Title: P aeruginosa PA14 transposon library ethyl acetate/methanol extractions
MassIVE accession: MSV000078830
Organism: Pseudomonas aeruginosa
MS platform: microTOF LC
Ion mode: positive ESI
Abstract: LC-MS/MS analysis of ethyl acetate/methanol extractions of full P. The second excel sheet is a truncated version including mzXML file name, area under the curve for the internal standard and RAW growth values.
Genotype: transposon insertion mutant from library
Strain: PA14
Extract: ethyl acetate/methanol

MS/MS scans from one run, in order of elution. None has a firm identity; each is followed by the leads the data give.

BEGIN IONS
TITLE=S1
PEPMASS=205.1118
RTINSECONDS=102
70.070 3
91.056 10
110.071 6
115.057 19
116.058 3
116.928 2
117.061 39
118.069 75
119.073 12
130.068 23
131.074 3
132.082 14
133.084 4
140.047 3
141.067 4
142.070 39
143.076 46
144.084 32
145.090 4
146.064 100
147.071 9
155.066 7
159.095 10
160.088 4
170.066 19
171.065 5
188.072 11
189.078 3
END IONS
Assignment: Likely calcium adduct ion: CaC6H19N3O2+.

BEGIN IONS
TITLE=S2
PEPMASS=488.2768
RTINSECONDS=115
120.010 9
126.067 8 C5H8N3O+
129.069 10 C10H9+
130.049 21
142.091 9
143.081 10 C6H11N2O2+
147.080 8 C10H11O+
176.041 9
181.104 9
182.053 38
183.157 11
185.086 8
195.122 16 C8H19O5+
197.130 12
217.139 47
223.043 9
226.122 13 C15H16NO+
227.109 21 C15H15O2+
229.157 65
242.122 10
244.134 71 C15H18NO2+
245.133 17
246.061 8
276.119 8 C10H18N3O6+
278.178 8
303.701 8
311.176 11 C19H23N2O2+
341.185 100
END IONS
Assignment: Best ion formula, uncertain: C21H38N5O8+. The call may need more than this one scan.

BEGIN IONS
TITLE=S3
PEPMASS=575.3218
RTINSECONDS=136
70.067 8
120.085 31
151.105 7
166.088 6 C9H12NO2+
195.112 14
198.125 20
213.129 11
216.100 14
217.136 87
218.134 9
223.158 6
226.122 32
229.149 9
232.111 6
234.112 13
245.131 50
246.137 13
248.110 7
263.118 9
314.150 9
331.167 61
332.175 14
428.219 100
429.222 19
430.222 7
447.261 7
471.258 6
565.174 7
END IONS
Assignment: Best ion formula, uncertain: C26H44N6NaO7+. This ion alone may not settle the call.

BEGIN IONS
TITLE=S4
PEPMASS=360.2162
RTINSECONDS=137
70.070 10
86.095 2
104.055 3
105.059 2
113.079 2
114.065 2
116.020 2
120.085 3
130.107 2
147.073 2
155.090 2
162.119 2
173.093 2
175.112 3
185.155 2
199.113 2
201.118 4
209.130 2
217.140 7
218.144 2
226.154 2
229.159 100 C16H21O+
230.161 19
263.138 5
287.159 2
295.186 2
312.180 3
351.217 2
END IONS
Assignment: Best ion formula, uncertain: C21H30NO4+. This scan alone may not settle the call.

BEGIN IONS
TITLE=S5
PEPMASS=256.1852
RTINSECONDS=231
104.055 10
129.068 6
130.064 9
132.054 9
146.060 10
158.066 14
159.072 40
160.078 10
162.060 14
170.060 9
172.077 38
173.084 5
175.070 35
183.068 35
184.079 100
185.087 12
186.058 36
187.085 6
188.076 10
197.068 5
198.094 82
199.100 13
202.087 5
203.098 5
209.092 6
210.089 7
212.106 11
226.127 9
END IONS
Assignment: Likely calcium adduct ion: CaC12H28N2O+.

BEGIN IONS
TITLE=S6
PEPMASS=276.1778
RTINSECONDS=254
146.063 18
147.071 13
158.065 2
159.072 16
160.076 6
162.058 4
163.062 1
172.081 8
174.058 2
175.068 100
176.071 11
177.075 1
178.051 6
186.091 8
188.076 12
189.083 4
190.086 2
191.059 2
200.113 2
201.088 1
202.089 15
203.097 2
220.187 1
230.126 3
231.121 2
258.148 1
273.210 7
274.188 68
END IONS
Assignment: Likely calcium adduct ion: CaC16H28O+.

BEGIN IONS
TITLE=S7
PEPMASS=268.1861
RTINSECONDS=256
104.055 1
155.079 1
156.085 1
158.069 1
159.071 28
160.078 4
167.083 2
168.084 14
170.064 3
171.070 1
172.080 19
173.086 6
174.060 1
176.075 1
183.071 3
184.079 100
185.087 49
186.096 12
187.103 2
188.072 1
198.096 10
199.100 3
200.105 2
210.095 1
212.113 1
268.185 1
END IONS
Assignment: Likely calcium adduct ion: CaC13H28N2O+.

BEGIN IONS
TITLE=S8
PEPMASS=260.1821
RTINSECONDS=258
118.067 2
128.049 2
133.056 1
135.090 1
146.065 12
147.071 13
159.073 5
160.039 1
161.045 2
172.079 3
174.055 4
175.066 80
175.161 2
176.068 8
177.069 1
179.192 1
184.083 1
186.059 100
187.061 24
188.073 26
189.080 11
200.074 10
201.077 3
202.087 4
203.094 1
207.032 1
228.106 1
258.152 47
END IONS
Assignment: Likely calcium adduct ion: CaC11H28N2O2+.

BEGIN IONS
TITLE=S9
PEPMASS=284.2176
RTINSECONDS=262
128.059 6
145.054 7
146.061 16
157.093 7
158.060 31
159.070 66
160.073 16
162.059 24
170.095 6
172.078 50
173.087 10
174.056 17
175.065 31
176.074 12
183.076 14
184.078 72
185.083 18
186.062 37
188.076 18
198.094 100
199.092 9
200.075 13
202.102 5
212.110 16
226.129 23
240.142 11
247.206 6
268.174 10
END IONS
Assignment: Likely calcium adduct ion: CaC14H32N2O+.

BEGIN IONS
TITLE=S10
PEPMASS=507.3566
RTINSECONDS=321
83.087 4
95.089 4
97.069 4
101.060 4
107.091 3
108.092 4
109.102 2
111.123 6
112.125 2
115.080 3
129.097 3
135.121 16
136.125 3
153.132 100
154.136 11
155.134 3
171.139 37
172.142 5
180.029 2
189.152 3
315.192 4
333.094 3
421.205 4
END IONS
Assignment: Best ion formula, uncertain: C26H51O9+. Much of the strong signal is not assigned to this ion.

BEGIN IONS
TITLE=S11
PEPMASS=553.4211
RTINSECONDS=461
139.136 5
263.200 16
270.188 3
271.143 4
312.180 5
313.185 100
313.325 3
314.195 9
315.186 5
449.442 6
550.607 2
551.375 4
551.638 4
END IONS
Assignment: Best ion formula, uncertain: C34H58NaO4+. This scan alone may not settle the call. Much of the strong signal is not assigned to this ion.

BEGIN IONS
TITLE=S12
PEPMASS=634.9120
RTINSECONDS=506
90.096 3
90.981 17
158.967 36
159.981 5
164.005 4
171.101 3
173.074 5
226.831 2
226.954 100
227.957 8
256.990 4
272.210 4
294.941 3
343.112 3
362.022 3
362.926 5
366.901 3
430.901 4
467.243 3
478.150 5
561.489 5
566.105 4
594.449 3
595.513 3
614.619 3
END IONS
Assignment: Reads as inorganic or metal-containing ion.
